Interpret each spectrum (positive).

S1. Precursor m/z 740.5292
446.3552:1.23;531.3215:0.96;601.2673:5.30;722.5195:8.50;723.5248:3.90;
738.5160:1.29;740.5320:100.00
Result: Ion formula probably C41H74NO10+. A better scan would help confirm this. (p = 0.72). Elutes at 432 s.
Possible structures for C41H73NO10 [M+H]+ (probability): CCCCOC1CC(N2CCOCC2)C(OCCCC)CC1CCC1CCC(O)C2C(O)C3C(O)C4C(O)C(C(C)O)C(O)CC4C(O)C3C(C)C12: 0.09 | CC(C(O)C(O)C(O)C(O)C(O)COC1C(N)C(O)C(O)C1(O)CO)C1CCC2(C)C1CCC1(C)C2CCC2C3(C)CCCC(C)(C)C3CCC21C: 0.03 | something else: 0.88
Peak formulas, by exact mass: m/z 740.5320 C41H74NO10+ (precursor) | m/z 722.5195 C41H72NO9+ (H2O lost)

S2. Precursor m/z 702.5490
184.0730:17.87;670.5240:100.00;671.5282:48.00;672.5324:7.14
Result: Precursor loses CH4O to 670.5240. Tentative formulas, best first: C39H76NO9+ (83% of fragment height). Elutes at 484 s.

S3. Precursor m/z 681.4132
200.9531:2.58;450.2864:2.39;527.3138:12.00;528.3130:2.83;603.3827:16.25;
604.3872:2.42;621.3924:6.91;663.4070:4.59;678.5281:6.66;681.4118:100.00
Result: Tentatively Fucoxanthin, CC(=O)OC1CC(C)(C)C(=C=CC(C)=CC=CC(C)=CC=CC=C(C)C=CC=C(C)C(=O)CC23OC2(C)CC(O)CC3(C)C)C(C)(O)C1 (C42H58O6, [M+Na]+). Likely class: Prenol lipids. (p = 0.67). Elutes at 506 s.
Possible structures for C42H58O6 [M+Na]+ (probability): Fucoxanthin, CC(=O)OC1CC(C)(C)C(=C=CC(C)=CC=CC(C)=CC=CC=C(C)C=CC=C(C)C(=O)CC23OC2(C)CC(O)CC3(C)C)C(C)(O)C1: 0.67 | CC(=O)OC1CC(C)(C)C(=CCC(C)=CC=CC(C)=CC=CC=C(C)C=CC=C(C)C(=O)CC23OC2(C)CC(O)C2CC23C)C(C)(O)C1: 0.06 | CC(=O)OC1CC(C)(C)C(=CCC(C)=CC=CC(C)=CC=CC=C(C)C=CC=C(C)C(=O)CC23OC2(C)CC(O)CC32CC2)C(C)(O)C1: 0.05 | CC(=O)OC1CC(C)(C)C2(C=CC(C)=CC=CC(C)=CC=CC=C(C)C=CC=C(C)C(=O)CC34OC3(C)CC(O)CC4(C)C)OC2(C)C1: 0.04 | something else: 0.18
Peak formulas, by exact mass: m/z 681.4118 C42H58NaO6+ (precursor) | m/z 450.2864 C31H39NaO+•

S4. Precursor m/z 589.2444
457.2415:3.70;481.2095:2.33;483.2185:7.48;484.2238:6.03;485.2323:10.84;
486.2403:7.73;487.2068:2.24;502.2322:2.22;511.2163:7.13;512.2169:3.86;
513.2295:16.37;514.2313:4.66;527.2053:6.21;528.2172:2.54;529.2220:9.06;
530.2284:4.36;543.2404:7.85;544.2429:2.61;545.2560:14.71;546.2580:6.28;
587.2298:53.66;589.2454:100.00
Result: Ion formula probably C35H33N4O5+. (p = 0.58). Elutes at 520 s.
Possible structures for C35H32N4O5 [M+H]+ (probability): C=Cc1c(C)c2cc3nc(c4c5[nH]c(cc6nc(cc1[nH]2)C(C)=C6CC)c(C)c5C(=O)C4C(=O)OC)C(C=CC(=O)O)=C3C: 0.47 | something else: 0.53
Peak formulas, by exact mass: m/z 589.2454 C35H33N4O5+ (precursor) | m/z 545.2560 C34H33N4O3+ (CO2 lost) | m/z 543.2404 C34H31N4O3+ (CH2O2 lost) | m/z 529.2220 C33H29N4O3+ (C2H4O2 lost) | m/z 527.2053 C33H27N4O3+ (C2H6O2 lost) | m/z 513.2295 C33H29N4O2+ (C2H4O3 lost) | m/z 512.2169 C30H30N3O5+ (C5H3N lost) | m/z 481.2095 C30H29N2O4+ (C5H4N2O lost)

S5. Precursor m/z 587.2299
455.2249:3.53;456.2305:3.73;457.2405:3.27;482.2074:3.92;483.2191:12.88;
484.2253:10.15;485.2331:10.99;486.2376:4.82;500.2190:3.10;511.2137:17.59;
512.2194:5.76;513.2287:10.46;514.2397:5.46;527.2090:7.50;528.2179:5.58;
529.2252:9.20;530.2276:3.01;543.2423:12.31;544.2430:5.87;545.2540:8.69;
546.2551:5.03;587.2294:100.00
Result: Precursor loses C2H4O2 to 527.2090, C2H2O3 to 513.2287. Elutes at 528 s.

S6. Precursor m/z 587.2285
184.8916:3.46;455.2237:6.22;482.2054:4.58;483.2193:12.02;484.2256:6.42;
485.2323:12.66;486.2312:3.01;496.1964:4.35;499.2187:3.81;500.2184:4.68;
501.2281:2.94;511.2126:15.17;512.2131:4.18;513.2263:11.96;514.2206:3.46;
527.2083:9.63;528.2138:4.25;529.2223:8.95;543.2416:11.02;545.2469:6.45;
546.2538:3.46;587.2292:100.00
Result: Precursor loses C2H4O2 to 527.2083, C2H2O3 to 513.2263, C3H2O3 to 501.2281. Elutes at 530 s.

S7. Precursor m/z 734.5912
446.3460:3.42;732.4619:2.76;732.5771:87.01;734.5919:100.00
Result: Tentative formulas, best first: C44H80NO7+ (88% of fragment height). Elutes at 553 s.

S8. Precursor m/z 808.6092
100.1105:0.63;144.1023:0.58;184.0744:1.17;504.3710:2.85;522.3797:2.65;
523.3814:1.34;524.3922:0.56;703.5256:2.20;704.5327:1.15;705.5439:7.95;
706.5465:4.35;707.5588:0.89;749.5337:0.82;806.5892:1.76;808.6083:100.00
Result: Precursor loses C3H9N to 749.5337. Fragments with one fitting formula: 144.1023 C7H14NO2+. Elutes at 573 s.

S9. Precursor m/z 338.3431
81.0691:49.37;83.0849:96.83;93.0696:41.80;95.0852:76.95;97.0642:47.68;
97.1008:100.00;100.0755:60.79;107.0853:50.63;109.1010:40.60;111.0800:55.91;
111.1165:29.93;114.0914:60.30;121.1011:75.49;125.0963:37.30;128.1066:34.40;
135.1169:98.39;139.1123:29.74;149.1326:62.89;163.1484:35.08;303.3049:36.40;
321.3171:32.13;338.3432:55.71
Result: C22H44NO+; most likely C22H43NO as [M+H]+. No structure assigned. (p = 0.97). Elutes at 574 s.
Peak formulas, by exact mass: m/z 338.3432 C22H44NO+ (precursor) | m/z 303.3049 C22H39+ (H2O + NH3 lost) | m/z 163.1484 C12H19+ (C10H25NO lost) | m/z 149.1326 C11H17+ (C11H27NO lost) | m/z 139.1123 C9H15O+ (C13H29N lost) | m/z 135.1169 C10H15+ | m/z 128.1066 C7H14NO+ | m/z 125.0963 C8H13O+ | m/z 121.1011 C9H13+ | m/z 114.0914 C6H12NO+ | m/z 111.1165 C8H15+ | m/z 111.0800 C7H11O+ | m/z 109.1010 C8H13+ | m/z 107.0853 C8H11+ | m/z 100.0755 C5H10NO+ | m/z 97.1008 C7H13+ | m/z 97.0642 C6H9O+ | m/z 95.0852 C7H11+ | m/z 93.0696 C7H9+ | m/z 83.0849 C6H11+ | m/z 81.0691 C6H9+

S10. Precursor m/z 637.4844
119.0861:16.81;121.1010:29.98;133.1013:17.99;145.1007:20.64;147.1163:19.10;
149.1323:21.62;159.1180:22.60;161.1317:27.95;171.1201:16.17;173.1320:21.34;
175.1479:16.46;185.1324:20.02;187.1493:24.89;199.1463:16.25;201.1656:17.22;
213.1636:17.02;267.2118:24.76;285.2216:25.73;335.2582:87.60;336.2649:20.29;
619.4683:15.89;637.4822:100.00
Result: C41H65O5+; most likely C41H64O5 as [M+H]+. No structure assigned. Likely class: Glycerolipids. (p = 0.88). Elutes at 580 s.
Peak formulas, by exact mass: m/z 637.4822 C41H65O5+ (precursor) | m/z 619.4683 C41H63O4+ (H2O lost) | m/z 336.2649 C21H36O3+• | m/z 335.2582 C21H35O3+ | m/z 285.2216 C20H29O+ | m/z 267.2118 C20H27+ | m/z 213.1636 C16H21+ | m/z 185.1324 C14H17+ | m/z 175.1479 C13H19+ | m/z 173.1320 C13H17+ | m/z 161.1317 C12H17+ | m/z 149.1323 C11H17+ | m/z 147.1163 C11H15+ | m/z 145.1007 C11H13+ | m/z 133.1013 C10H13+ | m/z 121.1010 C9H13+ | m/z 119.0861 C9H11+

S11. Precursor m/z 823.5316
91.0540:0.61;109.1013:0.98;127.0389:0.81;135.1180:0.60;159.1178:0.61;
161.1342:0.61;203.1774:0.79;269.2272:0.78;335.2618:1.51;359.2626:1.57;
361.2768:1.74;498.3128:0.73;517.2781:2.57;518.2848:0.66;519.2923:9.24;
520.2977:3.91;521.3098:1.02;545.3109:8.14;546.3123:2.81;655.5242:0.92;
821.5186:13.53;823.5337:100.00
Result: Fragments with one fitting formula: 127.0389 C6H7O3+, 109.1013 C8H13+. Elutes at 591 s.

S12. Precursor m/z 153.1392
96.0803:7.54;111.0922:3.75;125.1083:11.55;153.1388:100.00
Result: Ion formula C9H17N2+; adduct and structure open. Elutes at 593 s.

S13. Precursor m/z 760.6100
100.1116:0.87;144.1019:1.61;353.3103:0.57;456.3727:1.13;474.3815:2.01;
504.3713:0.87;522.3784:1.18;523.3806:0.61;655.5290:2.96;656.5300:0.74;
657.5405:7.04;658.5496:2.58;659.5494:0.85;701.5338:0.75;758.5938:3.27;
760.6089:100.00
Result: Precursor loses C3H9N to 701.5338. Fragments with one fitting formula: 144.1019 C7H14NO2+, 100.1116 C6H14N+. Elutes at 625 s.

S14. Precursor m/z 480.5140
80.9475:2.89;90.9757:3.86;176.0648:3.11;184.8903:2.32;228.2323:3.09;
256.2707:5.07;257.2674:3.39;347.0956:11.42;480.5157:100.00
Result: Ion formula probably C32H66NO+. A better scan would help confirm this. Elutes at 652 s.

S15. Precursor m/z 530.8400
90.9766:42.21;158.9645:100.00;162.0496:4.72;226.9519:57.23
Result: Reads as salt cluster ion (C5H9O12Cl2Na7K+). (p = 0.85). Elutes at 663 s.

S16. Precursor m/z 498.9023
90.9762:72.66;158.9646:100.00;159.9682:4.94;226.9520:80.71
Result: Reads as salt cluster ion (C7H3O10F6Na6+). (p = 0.96). Elutes at 682 s.

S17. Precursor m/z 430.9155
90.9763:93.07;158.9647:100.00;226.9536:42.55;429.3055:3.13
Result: Reads as salt cluster ion (C6H6O12Na7+). (p = 0.84). Elutes at 684 s.

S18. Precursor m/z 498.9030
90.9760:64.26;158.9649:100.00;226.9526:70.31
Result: Reads as salt cluster ion (C7H3O10F6Na6+). (p = 0.96). Elutes at 684 s.

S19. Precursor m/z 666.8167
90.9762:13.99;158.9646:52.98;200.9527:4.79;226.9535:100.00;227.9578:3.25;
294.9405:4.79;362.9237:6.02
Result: Reads as inorganic or metal-containing ion. (p = 0.80). Elutes at 685 s.

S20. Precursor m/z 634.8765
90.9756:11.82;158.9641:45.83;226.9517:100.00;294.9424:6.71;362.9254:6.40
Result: Reads as inorganic or metal-containing ion. (p = 0.80). Elutes at 686 s.

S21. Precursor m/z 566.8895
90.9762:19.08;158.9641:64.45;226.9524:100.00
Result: Reads as inorganic or metal-containing ion. (p = 0.80). Elutes at 688 s.

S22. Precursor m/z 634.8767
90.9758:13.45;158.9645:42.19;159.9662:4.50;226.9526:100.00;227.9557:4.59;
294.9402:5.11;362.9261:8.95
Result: Reads as inorganic or metal-containing ion. (p = 0.80). Elutes at 688 s.

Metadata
Sample origin: Kyphosus sandwicensis
Mass spectrometer: maXis
Preparation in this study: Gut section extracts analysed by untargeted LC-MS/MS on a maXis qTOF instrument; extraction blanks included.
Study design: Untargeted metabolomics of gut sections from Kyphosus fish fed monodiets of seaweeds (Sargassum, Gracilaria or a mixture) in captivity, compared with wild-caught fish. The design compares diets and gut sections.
Sample metadata: setting: farmed; treatment: Sargassum diet; material: stomach
Project: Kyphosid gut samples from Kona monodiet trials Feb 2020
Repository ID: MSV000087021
